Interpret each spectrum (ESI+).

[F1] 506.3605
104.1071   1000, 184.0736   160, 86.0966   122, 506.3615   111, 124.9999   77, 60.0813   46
Assigned ions: 184.0736 C5H15NO4P+, 104.1071 C5H14NO+, 86.0966 C5H12N+. Probably LPC O-18:2, C26H52NO6P, as [M+H]+. Estimated probability 0.78. RT 366 s.

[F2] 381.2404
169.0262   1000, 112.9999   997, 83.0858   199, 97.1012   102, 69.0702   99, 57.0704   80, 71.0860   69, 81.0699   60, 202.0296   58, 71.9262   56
Tentative composition C18H38O6P+. This ion alone may not settle the call. Estimated probability 0.72. RT 395 s.

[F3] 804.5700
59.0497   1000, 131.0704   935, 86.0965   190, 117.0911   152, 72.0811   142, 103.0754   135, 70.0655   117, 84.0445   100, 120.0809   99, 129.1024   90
Tentative composition C39H82NO15+. Estimated probability 0.69. RT 367 s.
Structure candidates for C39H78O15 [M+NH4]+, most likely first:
- CC(O)COC(C)COC(C)COC(C)COC(C)COC(C)COC(C)COC(C)COC(C)COC(C)COC(C)COC(C)COC(C)C(=O)O (in silico), p=11%
- CC(O)COC(C)COC(C)COC(C)COC(C)COC(C)COC(C)COC(C)COC(C)COC(C)COC(C)COC(C)COCCC(=O)O, p=6%
- none of these, p=83%

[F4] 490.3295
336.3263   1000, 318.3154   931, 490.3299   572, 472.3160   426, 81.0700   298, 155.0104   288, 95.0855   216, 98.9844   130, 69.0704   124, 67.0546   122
Fragments: 336.3263 C22H42NO+, 318.3154 C22H40N+, 155.0104 C3H8O5P+, 81.0700 C6H9+. C25H49NO6P+; most likely C25H48NO6P as [M+H]+. No structure assigned. Estimated probability 0.89. RT 399 s.
Structure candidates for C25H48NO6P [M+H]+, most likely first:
- CCCCCC=CCC=CCC=CCCCCCCCNCCOP(=O)(O)OCC(O)CO (in silico), p=6%
- none of these, p=94%

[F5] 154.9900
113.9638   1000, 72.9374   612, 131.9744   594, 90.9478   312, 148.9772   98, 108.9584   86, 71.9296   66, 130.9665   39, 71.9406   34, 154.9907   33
Reads as inorganic or metal-containing ion. Estimated probability 0.80. RT 377 s.

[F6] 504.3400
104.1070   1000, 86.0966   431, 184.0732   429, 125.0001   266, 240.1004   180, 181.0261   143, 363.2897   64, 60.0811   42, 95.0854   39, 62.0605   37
Formula candidates: C26H47N3NaO5+, score 0.13. Small ions: 104.1070 C5H14NO+, 86.0966 C5H12N+. Commonly read as 104.1070 (choline), though other structures fit. RT 371 s.

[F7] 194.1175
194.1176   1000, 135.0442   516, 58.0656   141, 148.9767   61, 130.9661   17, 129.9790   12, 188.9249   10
Main product ions: 135.0442 C8H7O2+, 58.0656 C3H8N+. Tentatively (4-carboxyphenyl)methyl-trimethylazanium, C[N+](C)(C)Cc1ccc(C(=O)O)cc1 (C11H16NO2, [M]+). Estimated probability 0.57. RT 369 s.
Structure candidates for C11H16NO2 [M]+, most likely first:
- (4-carboxyphenyl)methyl-trimethylazanium, C[N+](C)(C)Cc1ccc(C(=O)O)cc1, p=57%
- (3-carboxyphenyl)methyl-trimethylazanium, C[N+](C)(C)Cc1cccc(C(=O)O)c1, p=6%
- none of these, p=37%

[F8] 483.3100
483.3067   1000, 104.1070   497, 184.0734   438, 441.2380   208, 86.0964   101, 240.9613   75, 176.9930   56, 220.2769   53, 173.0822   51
Small ions: 173.0822 C9H9N4+, 104.1070 C5H14NO+, 86.0964 C5H12N+. Commonly read as 104.1070 (choline), though other structures fit. RT 370 s.

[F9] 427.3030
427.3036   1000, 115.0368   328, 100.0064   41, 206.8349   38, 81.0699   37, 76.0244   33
Assigned ions: 115.0368 C3H8NaO3+, 81.0699 C6H9+. Tentative composition C22H44NaO6+. Estimated probability 0.66. RT 376 s.
Structure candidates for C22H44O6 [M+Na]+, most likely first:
- 2-hexadecoxy-6-(hydroxymethyl)oxane-3,4,5-triol, CCCCCCCCCCCCCCCCOC1OC(CO)C(O)C(O)C1O, p=24%
- none of these, p=76%

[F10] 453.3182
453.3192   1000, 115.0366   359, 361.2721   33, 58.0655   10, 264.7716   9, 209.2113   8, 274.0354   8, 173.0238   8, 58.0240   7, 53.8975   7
Assigned ions: 361.2721 C21H38NaO3+, 115.0366 C3H8NaO3+. Tentative composition C24H46NaO6+. Estimated probability 0.62. RT 389 s.
Structure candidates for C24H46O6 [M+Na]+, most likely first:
- Sorbitan stearate, CCCCCCCCCCCCCCCCCC(=O)OCC(O)C1OCC(O)C1O, p=15%
- none of these, p=85%

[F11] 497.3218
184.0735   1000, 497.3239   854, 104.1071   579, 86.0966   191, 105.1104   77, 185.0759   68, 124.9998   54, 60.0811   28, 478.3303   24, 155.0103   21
Small ions: 104.1071 C5H14NO+, 86.0966 C5H12N+. Commonly read as 104.1071 (choline), though other structures fit. RT 392 s.

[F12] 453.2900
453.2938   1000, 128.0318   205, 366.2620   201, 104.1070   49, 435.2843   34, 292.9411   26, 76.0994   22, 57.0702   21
Small ions: 104.1070 C5H14NO+, 57.0702 C4H9+. Commonly read as 104.1070 (choline), though other structures fit. RT 374 s.

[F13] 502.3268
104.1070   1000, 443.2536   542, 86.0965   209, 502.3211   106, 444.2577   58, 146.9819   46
Fragment formulas: 443.2536 C21H41NaO6P+, 146.9819 C2H5NaO4P+, 104.1070 C5H14NO+, 86.0965 C5H12N+. C24H50NNaO6P+; most likely C24H50NO6P as [M+Na]+. No structure assigned. Class: Glycerophospholipids. Estimated probability 1.00. RT 381 s.

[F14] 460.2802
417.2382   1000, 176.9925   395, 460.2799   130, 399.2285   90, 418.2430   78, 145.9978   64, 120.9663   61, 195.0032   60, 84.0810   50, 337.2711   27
A weak lead: LPE O-16:1, C21H44NO6P, [M+Na]+. Estimated probability 0.54. RT 378 s.

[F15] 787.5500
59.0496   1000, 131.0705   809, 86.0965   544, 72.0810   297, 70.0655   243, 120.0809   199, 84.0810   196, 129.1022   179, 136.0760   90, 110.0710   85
Small ions: 136.0760 C8H10NO+, 131.0705 C6H11O3+, 120.0809 C8H10N+, 86.0965 C5H12N+, 84.0810 C5H10N+, 72.0810 C4H10N+, 70.0655 C4H8N+, 59.0496 C3H7O+. Commonly read as 120.0809 (phenylalanine immonium), 86.0965 (leucine or isoleucine immonium), 84.0810 (lysine or pipecolate immonium), though other structures fit. RT 370 s.

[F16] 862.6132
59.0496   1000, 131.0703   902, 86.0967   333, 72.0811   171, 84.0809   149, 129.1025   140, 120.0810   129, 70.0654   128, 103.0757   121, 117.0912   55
Small ions: 131.0703 C6H11O3+, 120.0810 C8H10N+, 103.0757 C5H11O2+, 86.0967 C5H12N+, 84.0809 C5H10N+, 72.0811 C4H10N+, 70.0654 C4H8N+, 59.0496 C3H7O+. Commonly read as 86.0967 (leucine or isoleucine immonium), though other structures fit. RT 386 s.

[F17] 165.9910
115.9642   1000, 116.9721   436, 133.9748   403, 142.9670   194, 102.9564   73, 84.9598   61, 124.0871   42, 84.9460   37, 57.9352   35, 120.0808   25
Reads as inorganic or metal-containing ion. Estimated probability 0.80. RT 394 s.

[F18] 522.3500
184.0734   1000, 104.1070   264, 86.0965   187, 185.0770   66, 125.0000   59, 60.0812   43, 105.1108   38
Small ions: 104.1070 C5H14NO+, 86.0965 C5H12N+. Commonly read as 104.1070 (choline), though other structures fit. RT 372 s.

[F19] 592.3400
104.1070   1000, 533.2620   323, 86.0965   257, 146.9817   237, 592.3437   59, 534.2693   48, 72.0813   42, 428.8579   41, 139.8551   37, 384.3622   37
Peaks explained: 146.9817 C2H5NaO4P+, 104.1070 C5H14NO+, 86.0965 C5H12N+, 72.0813 C4H10N+. A weak lead: LPC 22:5, C30H52NO7P, [M+Na]+. Estimated probability 0.57. RT 369 s.

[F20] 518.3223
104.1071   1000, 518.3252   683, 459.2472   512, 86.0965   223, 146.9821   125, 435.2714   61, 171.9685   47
Peaks explained: 459.2472 C21H41NaO7P+, 104.1071 C5H14NO+, 86.0965 C5H12N+. Probably LPC 16:0, C24H50NO7P, as [M+Na]+. Estimated probability 0.73. RT 400 s.

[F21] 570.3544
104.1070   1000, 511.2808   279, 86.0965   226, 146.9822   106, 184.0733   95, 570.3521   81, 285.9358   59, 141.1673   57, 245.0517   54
C28H54NNaO7P+; most likely C28H54NO7P as [M+Na]+. No structure assigned. Estimated probability 0.89. RT 398 s.

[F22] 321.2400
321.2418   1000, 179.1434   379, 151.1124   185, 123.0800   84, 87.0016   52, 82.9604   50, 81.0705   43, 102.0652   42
Assigned ions: 179.1434 C12H19O+, 151.1124 C10H15O+, 123.0800 C8H11O+, 81.0705 C6H9+. Tentative composition C20H33O3+. Estimated probability 0.78. RT 382 s.

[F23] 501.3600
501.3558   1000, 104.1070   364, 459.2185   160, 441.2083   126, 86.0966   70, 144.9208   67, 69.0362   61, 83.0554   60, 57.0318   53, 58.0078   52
Small ions: 104.1070 C5H14NO+, 86.0966 C5H12N+. Commonly read as 104.1070 (choline), 86.0966 (leucine or isoleucine immonium), though other structures fit. RT 391 s.

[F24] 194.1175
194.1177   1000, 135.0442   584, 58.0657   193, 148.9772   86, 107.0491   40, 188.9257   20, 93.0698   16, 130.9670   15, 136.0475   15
Main product ions: 135.0442 C8H7O2+, 107.0491 C7H7O+, 58.0657 C3H8N+. Tentatively (4-carboxyphenyl)methyl-trimethylazanium, C[N+](C)(C)Cc1ccc(C(=O)O)cc1 (C11H16NO2, [M]+). Estimated probability 0.56. RT 400 s.
Structure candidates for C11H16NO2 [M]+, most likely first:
- (4-carboxyphenyl)methyl-trimethylazanium, C[N+](C)(C)Cc1ccc(C(=O)O)cc1, p=56%
- (3-carboxyphenyl)methyl-trimethylazanium, C[N+](C)(C)Cc1cccc(C(=O)O)c1, p=6%
- none of these, p=38%

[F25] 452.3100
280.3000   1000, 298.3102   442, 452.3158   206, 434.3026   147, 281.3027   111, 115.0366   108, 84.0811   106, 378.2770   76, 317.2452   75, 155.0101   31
Formula candidates: C24H42N3O5+, score 0.32. Small ions: 84.0811 C5H10N+. RT 397 s.

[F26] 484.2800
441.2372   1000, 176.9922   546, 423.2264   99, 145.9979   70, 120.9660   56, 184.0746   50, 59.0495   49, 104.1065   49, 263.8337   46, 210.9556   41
Peaks explained: 441.2372 C21H39NaO6P+, 423.2264 C21H37NaO5P+, 176.9922 C3H7NaO5P+. A weak lead: LPE O-18:3, C23H44NO6P, [M+Na]+. Estimated probability 0.63. RT 366 s.

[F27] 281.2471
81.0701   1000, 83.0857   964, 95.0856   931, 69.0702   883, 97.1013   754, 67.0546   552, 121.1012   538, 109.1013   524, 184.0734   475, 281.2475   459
Small ions: 121.1012 C9H13+, 109.1013 C8H13+, 97.1013 C7H13+, 95.0856 C7H11+, 83.0857 C6H11+, 81.0701 C6H9+, 69.0702 C5H9+, 67.0546 C5H7+. RT 381 s.

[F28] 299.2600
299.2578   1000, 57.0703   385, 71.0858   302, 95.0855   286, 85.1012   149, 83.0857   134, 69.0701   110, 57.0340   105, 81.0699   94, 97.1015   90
Small ions: 95.0855 C7H11+, 85.1012 C6H13+, 83.0857 C6H11+, 81.0699 C6H9+, 71.0858 C5H11+, 69.0701 C5H9+, 57.0703 C4H9+, 57.0340 C3H5O+. RT 369 s.

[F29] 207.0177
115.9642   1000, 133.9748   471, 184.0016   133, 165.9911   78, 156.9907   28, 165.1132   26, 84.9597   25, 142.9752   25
Reads as inorganic or metal-containing ion. This scan alone may not settle the call. Estimated probability 0.78. RT 391 s.

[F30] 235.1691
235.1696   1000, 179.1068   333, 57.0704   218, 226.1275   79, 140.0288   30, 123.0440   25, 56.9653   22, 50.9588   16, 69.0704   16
Fragments: 179.1068 C11H15O2+, 57.0704 C4H9+. Likely 3,5-Ditert-butyl-4-hydroxybenzaldehyde, CC(C)(C)c1cc(C=O)cc(C(C)(C)C)c1O (C15H22O2, [M+H]+). Estimated probability 0.87. RT 375 s.
Structure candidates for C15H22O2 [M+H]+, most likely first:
- 3,5-Ditert-butyl-4-hydroxybenzaldehyde, CC(C)(C)c1cc(C=O)cc(C(C)(C)C)c1O, p=87%
- 3,5-Di-tert-butylsalicylaldehyde, CC(C)(C)c1cc(C=O)c(O)c(C(C)(C)C)c1, p=6%
- none of these, p=7%

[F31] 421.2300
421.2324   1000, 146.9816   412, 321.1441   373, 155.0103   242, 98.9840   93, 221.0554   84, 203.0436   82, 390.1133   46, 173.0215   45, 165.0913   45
Peaks explained: 321.1441 C12H27NaO6P+, 221.0554 C6H15NaO5P+, 203.0436 C6H13NaO4P+, 165.0913 C10H13O2+, 146.9816 C2H5NaO4P+. Likely Tri(butoxyethyl)phosphate, CCCCOCCOP(=O)(OCCOCCCC)OCCOCCCC (C18H39O7P, [M+Na]+). Class: Organic phosphoric acids and derivatives. Estimated probability 0.82. RT 388 s.
Structure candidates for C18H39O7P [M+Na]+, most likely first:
- Tri(butoxyethyl)phosphate, CCCCOCCOP(=O)(OCCOCCCC)OCCOCCCC, p=82%
- tris[2-(2-methylpropoxy)ethyl] phosphate, CC(C)COCCOP(=O)(OCCOCC(C)C)OCCOCC(C)C, p=3%
- none of these, p=15%

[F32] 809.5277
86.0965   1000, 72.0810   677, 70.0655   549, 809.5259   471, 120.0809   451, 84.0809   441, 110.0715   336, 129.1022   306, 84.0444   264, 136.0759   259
Tentative composition C46H78N2NaO4S2+. This ion alone may not settle the call. Estimated probability 0.72. RT 367 s.

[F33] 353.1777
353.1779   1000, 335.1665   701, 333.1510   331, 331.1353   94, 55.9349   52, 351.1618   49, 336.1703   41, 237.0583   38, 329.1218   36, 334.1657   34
Formula candidates: C19H29O4S+, score 0.34. Losses from the precursor: H2O to 335.1665. RT 382 s.

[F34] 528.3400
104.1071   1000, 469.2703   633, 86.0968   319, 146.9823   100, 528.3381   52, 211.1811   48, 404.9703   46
Main product ions: 469.2703 C23H43NaO6P+, 104.1071 C5H14NO+, 86.0968 C5H12N+. Probably LPC O-18:2, C26H52NO6P, as [M+Na]+. Estimated probability 0.83. RT 368 s.

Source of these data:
Organism or sample type: Mus musculus
Acquired on: Q Exactive
Study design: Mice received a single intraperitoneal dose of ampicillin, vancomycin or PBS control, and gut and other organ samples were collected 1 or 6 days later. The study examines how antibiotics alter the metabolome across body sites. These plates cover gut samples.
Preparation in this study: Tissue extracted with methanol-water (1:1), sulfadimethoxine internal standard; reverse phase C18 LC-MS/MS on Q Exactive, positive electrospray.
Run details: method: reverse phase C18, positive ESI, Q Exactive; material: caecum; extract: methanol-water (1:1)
Dataset: ABX 3D Mouse Plates 1-16
Keywords: 3DMouse
